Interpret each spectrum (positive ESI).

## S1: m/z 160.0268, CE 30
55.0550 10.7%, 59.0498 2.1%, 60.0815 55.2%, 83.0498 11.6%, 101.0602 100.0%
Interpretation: By mass alone: 83.0498 C5H7O+. The spectrum may be mixed. Eluted at 12.6 min.

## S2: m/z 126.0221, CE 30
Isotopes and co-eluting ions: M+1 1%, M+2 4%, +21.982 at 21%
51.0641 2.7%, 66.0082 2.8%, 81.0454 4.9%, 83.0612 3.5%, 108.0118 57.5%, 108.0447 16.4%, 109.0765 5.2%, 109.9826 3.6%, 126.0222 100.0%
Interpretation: [M+H]+ of C2H7NO3S; probably Taurine, NCCS(=O)(=O)O or a near isomer. Eluted at 14.1 min.
Assigned peaks: 108.0118: C2H6NO2S+ loss of H2O | 126.0222: C2H8NO3S+ (precursor)
Ranked candidates for C2H7NO3S [M+H]+: Taurine, NCCS(=O)(=O)O (0.46) | something else (0.54)

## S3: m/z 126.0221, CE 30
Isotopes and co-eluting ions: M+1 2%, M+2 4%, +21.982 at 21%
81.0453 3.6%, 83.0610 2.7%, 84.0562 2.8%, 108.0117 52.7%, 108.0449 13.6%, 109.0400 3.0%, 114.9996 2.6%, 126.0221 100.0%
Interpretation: [M+H]+ of C2H7NO3S; probably Taurine, NCCS(=O)(=O)O or a near isomer. Class: Organic sulfonic acids and derivatives. Eluted at 14.7 min.
Assigned peaks: 108.0117: C2H6NO2S+ loss of H2O | 126.0221: C2H8NO3S+ (precursor)
Ranked candidates for C2H7NO3S [M+H]+: Taurine, NCCS(=O)(=O)O (0.46) | something else (0.54)

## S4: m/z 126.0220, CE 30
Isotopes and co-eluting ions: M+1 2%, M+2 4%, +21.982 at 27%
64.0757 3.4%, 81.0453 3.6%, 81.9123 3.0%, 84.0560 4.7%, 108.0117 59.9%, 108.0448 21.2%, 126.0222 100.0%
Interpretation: [M+H]+ of C2H7NO3S; probably Taurine, NCCS(=O)(=O)O or a near isomer. Class: Organic sulfonic acids and derivatives. Eluted at 15.7 min.
Assigned peaks: 108.0117: C2H6NO2S+ loss of H2O | 126.0222: C2H8NO3S+ (precursor)
Ranked candidates for C2H7NO3S [M+H]+: Taurine, NCCS(=O)(=O)O (0.46) | something else (0.54)

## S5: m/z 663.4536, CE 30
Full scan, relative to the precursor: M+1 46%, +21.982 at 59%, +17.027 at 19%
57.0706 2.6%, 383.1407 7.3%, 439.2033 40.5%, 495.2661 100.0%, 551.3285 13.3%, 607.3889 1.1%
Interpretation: [M+H]+ of C42H63O4P; probably Tris(2,4-di-tert-butylphenyl)phosphate, CC(C)(C)c1ccc(OP(=O)(Oc2ccc(C(C)(C)C)cc2C(C)(C)C)Oc2ccc(C(C)(C)C)cc2C(C)(C)C)c(C(C)(C)C)c1 or a near isomer. Class: Organic phosphoric acids and derivatives. Eluted at 15.7 min.
Assigned peaks: 383.1407: C22H24O4P+ | 439.2033: C26H32O4P+ | 495.2661: C30H40O4P+ | 551.3285: C34H48O4P+
Ranked candidates for C42H63O4P [M+H]+: Tris(2,4-di-tert-butylphenyl)phosphate, CC(C)(C)c1ccc(OP(=O)(Oc2ccc(C(C)(C)C)cc2C(C)(C)C)Oc2ccc(C(C)(C)C)cc2C(C)(C)C)c(C(C)(C)C)c1 (0.43) | tris(3,5-ditert-butylphenyl) phosphate, CC(C)(C)c1cc(OP(=O)(Oc2cc(C(C)(C)C)cc(C(C)(C)C)c2)Oc2cc(C(C)(C)C)cc(C(C)(C)C)c2)cc(C(C)(C)C)c1 (0.03) | something else (0.54)

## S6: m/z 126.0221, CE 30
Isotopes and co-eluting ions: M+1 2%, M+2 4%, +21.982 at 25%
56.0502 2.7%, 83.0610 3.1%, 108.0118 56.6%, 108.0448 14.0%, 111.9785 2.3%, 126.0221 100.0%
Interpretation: [M+H]+ of C2H7NO3S; probably Taurine, NCCS(=O)(=O)O or a near isomer. Class: Organic sulfonic acids and derivatives. Eluted at 16.2 min.
Assigned peaks: 108.0118: C2H6NO2S+ loss of H2O | 126.0221: C2H8NO3S+ (precursor)
Ranked candidates for C2H7NO3S [M+H]+: Taurine, NCCS(=O)(=O)O (0.46) | something else (0.54)

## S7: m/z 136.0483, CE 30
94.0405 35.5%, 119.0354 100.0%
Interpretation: Ion formula C4H7N3NaO+; adduct and structure open. This ion alone may not settle the call. The spectrum may be mixed. Eluted at 19.1 min.

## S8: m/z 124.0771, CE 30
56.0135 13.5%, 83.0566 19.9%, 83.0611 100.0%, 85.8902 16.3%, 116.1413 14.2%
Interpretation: By mass alone: 56.0135 C2H2NO+. The spectrum may be mixed. Eluted at 23.4 min.

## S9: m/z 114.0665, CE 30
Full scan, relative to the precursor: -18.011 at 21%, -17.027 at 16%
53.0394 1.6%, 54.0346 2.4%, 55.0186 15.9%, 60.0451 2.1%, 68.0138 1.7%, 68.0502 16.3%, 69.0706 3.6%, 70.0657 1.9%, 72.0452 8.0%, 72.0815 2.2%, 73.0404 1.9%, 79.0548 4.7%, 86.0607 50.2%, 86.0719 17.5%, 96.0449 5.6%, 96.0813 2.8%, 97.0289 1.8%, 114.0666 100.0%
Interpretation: Ion formula probably C4H8N3O+. This spectrum alone may not be enough to confirm it. Eluted at 23.7 min.

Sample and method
Species: Mus musculus
Mass spectrometer: Thermo Q Exactive HF-X Orbitrap
Sample: extract: acetonitrile/methanol/water 4/4/2; method: HILIC positive mode; treatment: fasting 18 h; genotype: hepatic Pptc7 knockout; material: Liver
Project: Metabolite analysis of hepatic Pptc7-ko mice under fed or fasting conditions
